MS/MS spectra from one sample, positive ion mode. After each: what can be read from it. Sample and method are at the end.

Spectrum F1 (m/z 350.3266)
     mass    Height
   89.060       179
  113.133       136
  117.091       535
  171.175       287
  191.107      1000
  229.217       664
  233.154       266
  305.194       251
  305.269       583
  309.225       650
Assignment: Tentative composition C19H44NO4+. Retention time: 642 s.

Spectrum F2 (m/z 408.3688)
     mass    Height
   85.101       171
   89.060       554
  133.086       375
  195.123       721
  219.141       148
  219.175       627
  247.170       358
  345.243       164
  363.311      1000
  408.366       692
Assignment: Losses from the precursor: C2H7N to 363.311. Small ions: 133.086 C6H13O3+, 89.060 C4H9O2+, 85.101 C6H13+. Formula: undetermined. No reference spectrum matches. Retention time: 644 s.

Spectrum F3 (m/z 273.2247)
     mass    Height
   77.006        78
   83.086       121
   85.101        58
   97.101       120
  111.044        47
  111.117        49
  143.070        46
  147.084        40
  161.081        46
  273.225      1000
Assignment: Likely formula C16H32OS ([M+H]+, ion C16H33OS+). Retention time: 644 s.
Fragment ions: m/z 77.006 C2H5OS+ | m/z 83.086 C6H11+ | m/z 85.101 C6H13+ | m/z 97.101 C7H13+ | m/z 111.117 C8H15+ | m/z 147.084 C7H15OS+ | m/z 273.225 C16H33OS+ precursor

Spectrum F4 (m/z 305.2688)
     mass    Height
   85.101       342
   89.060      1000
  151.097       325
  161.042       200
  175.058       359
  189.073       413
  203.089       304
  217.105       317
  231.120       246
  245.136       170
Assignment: Likely formula C17H36O4 ([M+H]+, ion C17H37O4+). Retention time: 646 s.

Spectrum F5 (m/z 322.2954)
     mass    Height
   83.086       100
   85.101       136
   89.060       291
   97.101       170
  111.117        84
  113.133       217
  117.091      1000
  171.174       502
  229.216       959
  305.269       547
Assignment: Likely formula C17H36O4 ([M+NH4]+, ion C17H40NO4+). Retention time: 642 s.
Fragment ions: m/z 83.086 C6H11+ | m/z 85.101 C6H13+ | m/z 97.101 C7H13+ | m/z 111.117 C8H15+ | m/z 113.133 C8H17+ | m/z 117.091 C6H13O2+ | m/z 171.174 C11H23O+ | m/z 229.216 C14H29O2+ loss of C3H11NO2 | m/z 305.269 C17H37O4+ loss of NH3
Chance of each structure for C17H36O4 [M+NH4]+: 0.10 1-[1-(1-octoxypropan-2-yloxy)propan-2-yloxy]propan-2-ol, CCCCCCCCOCC(C)OCC(C)OCC(C)O | 0.03 CCCCC(CC)COCC(C)OCC(C)OCC(C)O | 0.87 none of these

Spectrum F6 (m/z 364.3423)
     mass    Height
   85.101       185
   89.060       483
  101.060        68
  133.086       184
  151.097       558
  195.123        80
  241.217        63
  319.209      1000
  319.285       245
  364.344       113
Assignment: Tentative composition C20H46NO4+. Retention time: 645 s.
Fragment ions: m/z 85.101 C6H13+ | m/z 101.060 C5H9O2+ | m/z 151.097 C6H15O4+ | m/z 319.285 C18H39O4+ loss of C2H7N | m/z 364.344 C20H46NO4+ precursor

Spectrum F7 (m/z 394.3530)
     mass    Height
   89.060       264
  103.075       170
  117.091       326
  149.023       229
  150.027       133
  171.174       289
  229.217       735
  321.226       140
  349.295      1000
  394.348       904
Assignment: Losses from the precursor: C2H7N to 349.295. Small ions: 171.174 C11H23O+, 117.091 C6H13O2+, 103.075 C5H11O2+, 89.060 C4H9O2+. Formula: undetermined. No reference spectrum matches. Retention time: 641 s.

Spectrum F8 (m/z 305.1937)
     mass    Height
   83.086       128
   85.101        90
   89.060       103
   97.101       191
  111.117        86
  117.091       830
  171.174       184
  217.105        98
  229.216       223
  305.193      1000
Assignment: Tentative composition C19H29OS+. A better scan would help confirm this. Retention time: 642 s.

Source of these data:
Source given for the study: environmental samples
MS platform: Q Exactive
Preparation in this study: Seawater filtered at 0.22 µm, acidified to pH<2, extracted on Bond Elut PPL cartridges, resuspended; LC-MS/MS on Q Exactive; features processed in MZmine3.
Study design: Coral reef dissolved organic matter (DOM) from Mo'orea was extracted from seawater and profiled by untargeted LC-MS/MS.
Setting: coral reef, Mo'orea
Material: seawater DOM (PPL extract)
Method: Q Exactive LC-MS/MS, PPL extract
Dataset: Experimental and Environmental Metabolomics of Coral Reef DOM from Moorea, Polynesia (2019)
